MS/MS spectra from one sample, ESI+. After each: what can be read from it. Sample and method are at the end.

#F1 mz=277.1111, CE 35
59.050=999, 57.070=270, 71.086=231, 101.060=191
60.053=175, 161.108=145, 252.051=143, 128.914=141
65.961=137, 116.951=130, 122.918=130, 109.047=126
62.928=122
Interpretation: Likely N-Acetylmuramic Acid, CC(=O)NC1C(O)OC(CO)C(O)C1OC(C)C(=O)O (C11H19NO8, [M+H-H2O]+). Likely class: Organooxygen compounds. The selected precursor is its M+1 isotope peak. The spectrum may be mixed. Elutes at 185 s.

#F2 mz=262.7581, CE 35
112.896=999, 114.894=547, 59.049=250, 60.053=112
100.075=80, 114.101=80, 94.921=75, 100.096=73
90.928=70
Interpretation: Reads as inorganic or metal-containing ion. A better scan would help confirm this. The spectrum may be mixed. Elutes at 185 s.

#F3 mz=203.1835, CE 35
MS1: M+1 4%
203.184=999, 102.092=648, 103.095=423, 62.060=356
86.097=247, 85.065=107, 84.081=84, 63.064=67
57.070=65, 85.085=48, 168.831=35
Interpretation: The ion is C11H24NO2+. Likely class: Piperidines. The selected precursor is its M+1 isotope peak. Elutes at 188 s.

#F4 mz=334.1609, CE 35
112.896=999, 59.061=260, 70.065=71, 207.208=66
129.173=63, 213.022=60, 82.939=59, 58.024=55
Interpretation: Not annotated. The spectrum may be mixed. Elutes at 184 s.

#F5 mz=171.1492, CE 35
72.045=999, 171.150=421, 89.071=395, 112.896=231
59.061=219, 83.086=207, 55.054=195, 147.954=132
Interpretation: [M+H]+ of C9H18N2O; best candidate, uncertain: 3-Cyclohexyl-1,1-dimethylurea, CN(C)C(=O)NC1CCCCC1. Elutes at 185 s.
Chance of each structure for C9H18N2O [M+H]+: 3-Cyclohexyl-1,1-dimethylurea, CN(C)C(=O)NC1CCCCC1: 0.59 | N,N,4,4,6-pentamethyl-5,6-dihydro-1,3-oxazin-2-amine, CC1CC(C)(C)N=C(N(C)C)O1: 0.05 | not listed: 0.36
Assigned peaks: 171.150 precursor | 89.071 C3H9N2O+ (C6H10 lost) | 83.086 C6H11+ (C3H8N2O lost) | 72.045 C3H6NO+ (C6H13N lost) | 59.061 C2H7N2+ (C7H12O lost) | 55.054 C4H7+ (C5H12N2O lost)

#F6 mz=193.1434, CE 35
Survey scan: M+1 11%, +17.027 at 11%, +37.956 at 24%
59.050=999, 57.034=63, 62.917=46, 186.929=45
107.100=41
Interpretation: Ion C9H21O4+, likely [M+H]+ of C9H20O4; structure open. Elutes at 186 s.
Chance of each structure for C9H20O4 [M+H]+: 2-[2-(2-hydroxypropoxy)propoxy]propan-1-ol, CC(O)COC(C)COC(C)CO: 0.30 | CC(CO)OCCCOCCCO (in silico): 0.03 | not listed: 0.67
Assigned peaks: 59.050 C3H7O+ (C6H14O3 lost) | 57.034 C3H5O+ (C6H16O3 lost)

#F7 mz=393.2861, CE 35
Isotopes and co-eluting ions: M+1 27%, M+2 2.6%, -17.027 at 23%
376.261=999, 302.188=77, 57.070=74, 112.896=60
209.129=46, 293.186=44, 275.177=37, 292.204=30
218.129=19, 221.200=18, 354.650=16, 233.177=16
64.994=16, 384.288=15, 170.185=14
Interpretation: Tentatively CC(C)(C)C(=O)Nc1cc(NC(=O)C(C)(C)C)cc(NC(=O)C(C)(C)C)c1 or a related isomer (C21H33N3O3, [M+NH4]+). Likely class: Benzene and substituted derivatives. Elutes at 187 s.
Chance of each structure for C21H33N3O3 [M+NH4]+: CC(C)(C)C(=O)Nc1cc(NC(=O)C(C)(C)C)cc(NC(=O)C(C)(C)C)c1: 0.36 | not listed: 0.64
Assigned peaks: 376.261 C21H34N3O3+ (NH3 lost) | 293.186 C16H25N2O3+ (C5H12N2 lost) | 209.129 C11H17N2O2+ (C10H20N2O lost) | 57.070 C4H9+

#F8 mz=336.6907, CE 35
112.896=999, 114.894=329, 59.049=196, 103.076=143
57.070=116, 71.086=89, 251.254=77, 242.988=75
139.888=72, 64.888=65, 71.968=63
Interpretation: Reads as inorganic or metal-containing ion. Elutes at 188 s.

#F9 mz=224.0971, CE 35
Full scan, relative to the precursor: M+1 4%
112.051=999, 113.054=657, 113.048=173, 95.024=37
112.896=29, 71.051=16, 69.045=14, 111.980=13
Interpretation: The ion is C8H11N6O2+. The selected precursor is its M+1 isotope peak. Elutes at 186 s.

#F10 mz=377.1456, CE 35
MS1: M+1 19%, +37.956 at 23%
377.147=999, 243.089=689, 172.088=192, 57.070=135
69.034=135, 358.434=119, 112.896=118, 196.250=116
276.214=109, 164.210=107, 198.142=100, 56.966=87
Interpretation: [M+H]+ of C17H20N4O6; best candidate, uncertain: Riboflavin, Cc1cc2nc3c(=O)[nH]c(=O)nc-3n(CC(O)C(O)C(O)CO)c2cc1C. Likely class: Pteridines and derivatives. Elutes at 187 s.
Chance of each structure for C17H20N4O6 [M+H]+: Riboflavin, Cc1cc2nc3c(=O)[nH]c(=O)nc-3n(CC(O)C(O)C(O)CO)c2cc1C: 0.69 | Cc1ccc2c(nc3c(=O)[nH]c(=O)nc-3n2CC(O)C(O)C(O)CO)c1C: 0.09 | not listed: 0.22
Assigned peaks: 377.147 precursor | 243.089 C12H11N4O2+ (C5H10O4 lost) | 172.088 C10H10N3+ | 69.034 C4H5O+ | 57.070 C4H9+

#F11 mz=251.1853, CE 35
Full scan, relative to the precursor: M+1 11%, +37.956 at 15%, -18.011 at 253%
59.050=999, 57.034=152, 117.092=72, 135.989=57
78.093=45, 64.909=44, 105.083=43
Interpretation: Tentatively Tetrapropylene glycol, CC(O)COC(C)COC(C)COC(C)CO or a related isomer (C12H26O5, [M+H]+). Likely class: Organooxygen compounds. Elutes at 186 s.
Chance of each structure for C12H26O5 [M+H]+: Tetrapropylene glycol, CC(O)COC(C)COC(C)COC(C)CO: 0.38 | CC(O)COCC(C)OC(C)COCC(C)O: 0.07 | 1-[2-[2-(2-hydroxypropoxy)propoxy]propoxy]propan-2-ol, CC(O)COCC(C)OCC(C)OCC(C)O: 0.06 | 3-[3-[3-(3-hydroxypropoxy)propoxy]propoxy]propan-1-ol, OCCCOCCCOCCCOCCCO: 0.04 | not listed: 0.45
Assigned peaks: 117.092 C6H13O2+ (C6H14O3 lost) | 59.050 C3H7O+ (C9H20O4 lost) | 57.034 C3H5O+ (C9H22O4 lost)

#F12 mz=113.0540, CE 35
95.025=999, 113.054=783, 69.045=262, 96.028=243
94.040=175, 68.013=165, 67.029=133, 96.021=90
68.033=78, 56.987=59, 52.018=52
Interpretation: Likely Cytosine, N=c1ccnc(O)[nH]1 (C4H5N3O, [M+H]+). Likely class: Diazines. The selected precursor is its M+1 isotope peak. The spectrum may be mixed. Elutes at 187 s.

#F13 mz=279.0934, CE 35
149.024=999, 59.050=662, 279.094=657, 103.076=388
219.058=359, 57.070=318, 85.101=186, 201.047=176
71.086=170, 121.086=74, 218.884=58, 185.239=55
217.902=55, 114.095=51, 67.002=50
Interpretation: Ion formula probably C18H16OP+. The spectrum may be mixed. Elutes at 187 s.

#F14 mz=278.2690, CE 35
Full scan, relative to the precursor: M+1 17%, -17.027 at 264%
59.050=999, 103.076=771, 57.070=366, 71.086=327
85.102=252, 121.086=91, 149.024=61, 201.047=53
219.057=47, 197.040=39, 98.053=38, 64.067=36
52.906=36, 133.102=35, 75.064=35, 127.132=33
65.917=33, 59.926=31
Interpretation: Tentatively 1-[2-(2-methoxyethoxy)ethoxy]decane, CCCCCCCCCCOCCOCCOC or a related isomer (C15H32O3, [M+NH4]+). Likely class: Organooxygen compounds. Elutes at 186 s.
Chance of each structure for C15H32O3 [M+NH4]+: 1-[2-(2-methoxyethoxy)ethoxy]decane, CCCCCCCCCCOCCOCCOC: 0.52 | 2-(1-decoxypropan-2-yloxy)ethanol, CCCCCCCCCCOCC(C)OCCO: 0.04 | not listed: 0.44
Assigned peaks: 121.086 C5H13O3+ (C10H23N lost) | 103.076 C5H11O2+ (C10H25NO lost) | 85.102 C6H13+ (C9H23NO3 lost) | 71.086 C5H11+ | 59.050 C3H7O+ | 57.070 C4H9+

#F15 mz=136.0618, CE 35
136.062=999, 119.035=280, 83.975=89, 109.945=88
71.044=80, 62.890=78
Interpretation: The ion is C5H6N5+. Elutes at 185 s.

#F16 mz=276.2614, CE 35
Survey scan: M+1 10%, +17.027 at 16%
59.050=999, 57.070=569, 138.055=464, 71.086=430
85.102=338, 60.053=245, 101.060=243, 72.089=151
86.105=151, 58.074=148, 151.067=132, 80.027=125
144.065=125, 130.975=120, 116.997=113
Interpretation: Ion C16H35O3+, likely [M+H]+ of C16H34O3; structure open. The selected precursor is its M+1 isotope peak. Elutes at 186 s.

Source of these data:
Organism: Vibrio cholerae
Acquired on: Thermo Fusion Orbitrap
Study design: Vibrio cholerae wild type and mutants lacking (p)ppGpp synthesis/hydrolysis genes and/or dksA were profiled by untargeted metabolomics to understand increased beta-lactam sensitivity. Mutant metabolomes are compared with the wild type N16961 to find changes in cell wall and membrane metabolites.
Material: bacterial cells
Strain: N16961 background
Method: hilic pos
Sample: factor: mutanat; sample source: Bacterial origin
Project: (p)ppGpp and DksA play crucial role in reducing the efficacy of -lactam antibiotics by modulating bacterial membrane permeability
